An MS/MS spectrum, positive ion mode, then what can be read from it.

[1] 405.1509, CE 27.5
>70%: 70.066 [C4H8N+] 96.045 [C5H6NO+] 114.055 [C5H8NO2+] 142.050 [C6H8NO3+] 272.077 [C11H14NO7+]
30-70%: 68.050 [C4H6N+] 84.045 [C4H6NO+] 116.071 [C5H10NO2+] 182.081 [C9H12NO3+] 226.071 [C10H12NO5+]
Best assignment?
Best ion formula, uncertain: C16H25N2O10+.

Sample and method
Species named by the depositors: Juncus setchuensis
Instrument: Q Exactive
Dataset: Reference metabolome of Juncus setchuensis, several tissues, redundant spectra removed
